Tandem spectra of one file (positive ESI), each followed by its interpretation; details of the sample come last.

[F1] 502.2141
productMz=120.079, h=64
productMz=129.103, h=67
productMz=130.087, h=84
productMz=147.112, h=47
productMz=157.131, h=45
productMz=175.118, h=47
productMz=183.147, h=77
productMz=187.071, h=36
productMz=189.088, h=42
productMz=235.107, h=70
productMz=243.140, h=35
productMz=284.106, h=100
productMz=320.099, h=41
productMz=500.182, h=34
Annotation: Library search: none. No confident formula. Small ions: 147.112 C6H15N2O2+, 130.087 C6H12NO2+. It comes off at 3.4 min.

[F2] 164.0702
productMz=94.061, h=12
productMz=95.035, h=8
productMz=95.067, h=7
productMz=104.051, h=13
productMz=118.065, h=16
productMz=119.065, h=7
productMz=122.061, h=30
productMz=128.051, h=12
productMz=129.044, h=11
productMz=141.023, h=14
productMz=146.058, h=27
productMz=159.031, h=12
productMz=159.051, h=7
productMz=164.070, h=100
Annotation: Ion C9H10NO2+, likely [M+H]+ of C9H9NO2; structure open. It comes off at 3.2 min.

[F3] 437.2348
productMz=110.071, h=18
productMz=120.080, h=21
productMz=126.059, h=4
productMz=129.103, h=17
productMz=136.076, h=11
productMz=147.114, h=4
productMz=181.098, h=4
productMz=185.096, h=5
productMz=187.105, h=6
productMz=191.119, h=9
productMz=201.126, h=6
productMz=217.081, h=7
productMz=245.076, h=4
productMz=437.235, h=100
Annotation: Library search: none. No confident formula. Small ions: 136.076 C8H10NO+. It comes off at 3.3 min.

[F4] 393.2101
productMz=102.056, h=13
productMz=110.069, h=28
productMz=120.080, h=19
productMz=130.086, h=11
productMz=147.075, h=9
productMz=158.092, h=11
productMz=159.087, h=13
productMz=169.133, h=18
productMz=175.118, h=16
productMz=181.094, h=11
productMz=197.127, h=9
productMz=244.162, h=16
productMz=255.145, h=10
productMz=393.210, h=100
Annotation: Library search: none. No confident formula. Small ions: 147.075 C5H11N2O3+. It comes off at 3.1 min.

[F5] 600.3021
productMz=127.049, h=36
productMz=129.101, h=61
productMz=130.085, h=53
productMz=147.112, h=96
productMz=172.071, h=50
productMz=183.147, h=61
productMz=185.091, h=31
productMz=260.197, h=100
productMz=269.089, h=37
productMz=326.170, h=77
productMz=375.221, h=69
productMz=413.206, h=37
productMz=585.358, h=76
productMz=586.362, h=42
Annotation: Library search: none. No confident formula. It comes off at 3.1 min.

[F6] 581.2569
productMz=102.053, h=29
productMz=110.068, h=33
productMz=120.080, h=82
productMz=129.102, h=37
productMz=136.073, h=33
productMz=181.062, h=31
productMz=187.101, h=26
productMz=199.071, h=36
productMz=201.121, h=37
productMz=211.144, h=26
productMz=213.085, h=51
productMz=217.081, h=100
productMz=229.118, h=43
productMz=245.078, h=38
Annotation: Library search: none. No confident formula. Small ions: 120.080 C8H10N+. It comes off at 3.4 min.

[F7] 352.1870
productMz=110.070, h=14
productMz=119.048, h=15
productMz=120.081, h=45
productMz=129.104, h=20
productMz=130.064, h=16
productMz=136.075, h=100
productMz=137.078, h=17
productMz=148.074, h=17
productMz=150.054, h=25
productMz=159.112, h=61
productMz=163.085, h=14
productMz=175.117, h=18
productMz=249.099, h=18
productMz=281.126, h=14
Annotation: Ion C17H26N3O5+, likely [M+H]+ of C17H25N3O5; structure open. This scan alone may not settle the call. It comes off at 3.1 min.
Ranked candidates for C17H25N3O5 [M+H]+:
Tyr-Gly-Leu, CC(C)CC(NC(=O)CNC(=O)C(N)Cc1ccc(O)cc1)C(=O)O, p=0.15
Tyr-Gly-Ile, CCC(C)C(NC(=O)CNC(=O)C(N)Cc1ccc(O)cc1)C(=O)O, p=0.08
Gly-Tyr-Leu, CC(C)CC(NC(=O)C(Cc1ccc(O)cc1)NC(=O)CN)C(=O)O, p=0.04
Tyr-Leu-Gly, CC(C)CC(NC(=O)C(N)Cc1ccc(O)cc1)C(=O)NCC(=O)O, p=0.03
other, p=0.70
Peak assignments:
m/z 281.126 C17H17N2O2+
m/z 249.099 C13H15NO4+•
m/z 163.085 C9H11N2O+
m/z 159.112 C7H15N2O2+
m/z 150.054 C8H8NO2+
m/z 148.074 C9H10NO+
m/z 136.075 C8H10NO+
m/z 130.064 C9H8N+
m/z 120.081 C8H10N+
m/z 119.048 C8H7O+
m/z 110.070 C5H8N3+

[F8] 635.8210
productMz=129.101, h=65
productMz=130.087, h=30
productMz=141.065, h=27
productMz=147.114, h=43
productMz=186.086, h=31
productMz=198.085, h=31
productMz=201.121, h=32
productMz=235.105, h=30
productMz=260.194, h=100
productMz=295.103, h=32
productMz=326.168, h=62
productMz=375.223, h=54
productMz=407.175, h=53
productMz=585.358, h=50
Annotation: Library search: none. No confident formula. Small ions: 130.087 C6H12NO2+. It comes off at 3.1 min.

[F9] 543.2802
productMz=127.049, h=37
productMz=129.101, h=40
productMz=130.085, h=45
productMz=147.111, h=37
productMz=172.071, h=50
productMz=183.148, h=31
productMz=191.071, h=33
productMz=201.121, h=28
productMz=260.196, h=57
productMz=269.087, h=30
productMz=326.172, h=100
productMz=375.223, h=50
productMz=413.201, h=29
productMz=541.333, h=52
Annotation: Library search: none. No confident formula. Small ions: 147.111 C6H15N2O2+. It comes off at 3.1 min.

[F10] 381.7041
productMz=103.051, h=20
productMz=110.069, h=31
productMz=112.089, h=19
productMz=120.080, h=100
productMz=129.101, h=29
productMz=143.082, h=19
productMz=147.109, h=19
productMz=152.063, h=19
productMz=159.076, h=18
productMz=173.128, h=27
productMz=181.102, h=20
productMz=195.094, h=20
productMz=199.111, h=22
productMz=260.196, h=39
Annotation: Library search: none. No confident formula. Small ions: 120.080 C8H10N+. It comes off at 3.4 min.

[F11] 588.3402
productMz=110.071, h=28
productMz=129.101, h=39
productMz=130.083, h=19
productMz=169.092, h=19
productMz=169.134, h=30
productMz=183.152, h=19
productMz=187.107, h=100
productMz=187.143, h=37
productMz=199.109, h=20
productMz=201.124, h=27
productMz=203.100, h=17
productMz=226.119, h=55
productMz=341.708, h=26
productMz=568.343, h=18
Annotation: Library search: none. No confident formula. It comes off at 3.1 min.

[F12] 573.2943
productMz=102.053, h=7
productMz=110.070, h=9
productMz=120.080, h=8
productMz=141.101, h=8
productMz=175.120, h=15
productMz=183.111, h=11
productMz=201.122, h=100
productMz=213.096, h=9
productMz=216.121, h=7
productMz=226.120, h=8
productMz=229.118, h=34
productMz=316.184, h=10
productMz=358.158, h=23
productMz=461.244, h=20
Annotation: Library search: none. No confident formula. Small ions: 120.080 C8H10N+, 102.053 C4H8NO2+. It comes off at 3.3 min.

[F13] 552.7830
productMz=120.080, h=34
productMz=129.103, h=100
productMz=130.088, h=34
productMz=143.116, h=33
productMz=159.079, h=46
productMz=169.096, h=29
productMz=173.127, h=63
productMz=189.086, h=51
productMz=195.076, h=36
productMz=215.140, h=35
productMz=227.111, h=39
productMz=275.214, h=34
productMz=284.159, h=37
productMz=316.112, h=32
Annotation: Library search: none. No confident formula. Small ions: 120.080 C8H10N+. It comes off at 3.3 min.

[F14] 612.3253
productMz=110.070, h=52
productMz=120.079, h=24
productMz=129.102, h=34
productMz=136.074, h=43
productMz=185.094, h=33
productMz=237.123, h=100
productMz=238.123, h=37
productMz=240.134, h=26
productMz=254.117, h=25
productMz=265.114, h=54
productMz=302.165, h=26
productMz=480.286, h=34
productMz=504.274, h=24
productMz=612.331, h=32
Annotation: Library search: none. No confident formula. It comes off at 3.3 min.

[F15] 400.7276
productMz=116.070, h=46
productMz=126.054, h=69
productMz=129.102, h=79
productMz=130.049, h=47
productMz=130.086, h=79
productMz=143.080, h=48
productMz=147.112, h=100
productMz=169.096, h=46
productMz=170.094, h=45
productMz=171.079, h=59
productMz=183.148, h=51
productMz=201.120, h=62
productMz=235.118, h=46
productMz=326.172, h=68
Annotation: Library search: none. No confident formula. Small ions: 143.080 C6H11N2O2+, 130.049 C5H8NO3+, 116.070 C5H10NO2+. It comes off at 3.1 min.

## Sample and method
Sample origin: Mus musculus
Instrument: maXis
Preparation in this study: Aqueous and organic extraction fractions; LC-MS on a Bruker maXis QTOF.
Extract: aqueous
Study: Mouse dataset
Keywords: Mouse
